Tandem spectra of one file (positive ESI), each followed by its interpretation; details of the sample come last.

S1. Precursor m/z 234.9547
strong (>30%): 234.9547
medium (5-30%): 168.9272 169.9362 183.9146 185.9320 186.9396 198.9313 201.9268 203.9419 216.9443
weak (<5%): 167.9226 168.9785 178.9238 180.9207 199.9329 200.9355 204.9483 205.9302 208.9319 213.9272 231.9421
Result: Likely inorganic or metal-containing ion. Confidence 0.80. RT = 0.0 min

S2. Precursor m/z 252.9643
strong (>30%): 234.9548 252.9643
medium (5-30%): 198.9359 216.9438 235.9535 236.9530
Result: Likely inorganic or metal-containing ion. Confidence 0.80. RT = 0.1 min

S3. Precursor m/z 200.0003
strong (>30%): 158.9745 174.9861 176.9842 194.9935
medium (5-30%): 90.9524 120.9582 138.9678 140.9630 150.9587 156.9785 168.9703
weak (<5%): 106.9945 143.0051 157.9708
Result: Likely inorganic or metal-containing ion. Confidence 0.80. RT = 0.1 min

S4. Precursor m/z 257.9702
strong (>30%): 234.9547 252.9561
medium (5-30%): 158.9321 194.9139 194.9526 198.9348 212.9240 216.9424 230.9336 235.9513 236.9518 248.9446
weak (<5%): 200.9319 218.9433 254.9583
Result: Likely inorganic or metal-containing ion. Confidence 0.80. RT = 0.1 min

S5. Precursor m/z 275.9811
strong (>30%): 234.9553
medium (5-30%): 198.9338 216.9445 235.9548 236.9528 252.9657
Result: Likely inorganic or metal-containing ion. Confidence 0.80. RT = 0.1 min

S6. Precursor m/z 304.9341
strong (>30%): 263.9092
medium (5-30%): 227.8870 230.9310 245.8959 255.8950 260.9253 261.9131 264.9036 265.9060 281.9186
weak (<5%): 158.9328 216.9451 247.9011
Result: Likely inorganic or metal-containing ion. Confidence 0.80. RT = 0.2 min

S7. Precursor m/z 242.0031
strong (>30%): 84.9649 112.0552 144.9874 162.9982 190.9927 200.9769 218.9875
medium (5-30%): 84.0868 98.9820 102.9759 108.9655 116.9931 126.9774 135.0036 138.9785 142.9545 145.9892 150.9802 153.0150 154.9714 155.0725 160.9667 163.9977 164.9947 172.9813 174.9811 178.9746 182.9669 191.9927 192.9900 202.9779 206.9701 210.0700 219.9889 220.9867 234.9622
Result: Likely inorganic or metal-containing ion. Confidence 0.80. RT = 0.3 min

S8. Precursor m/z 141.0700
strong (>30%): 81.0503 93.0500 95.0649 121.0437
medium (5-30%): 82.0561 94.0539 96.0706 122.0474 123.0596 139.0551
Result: Losses from the precursor: H2O to 123.0596, CH2O2 to 95.0649. RT = 0.3 min

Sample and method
MS platform: impact
Preparation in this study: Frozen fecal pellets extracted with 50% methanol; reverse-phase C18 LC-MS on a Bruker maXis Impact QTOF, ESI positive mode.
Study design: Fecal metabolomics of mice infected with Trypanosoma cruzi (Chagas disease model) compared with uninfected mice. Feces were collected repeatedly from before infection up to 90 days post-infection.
Sample: method: LC-MS C18 positive ESI, maXis Impact; run type: pooled QC
MassIVE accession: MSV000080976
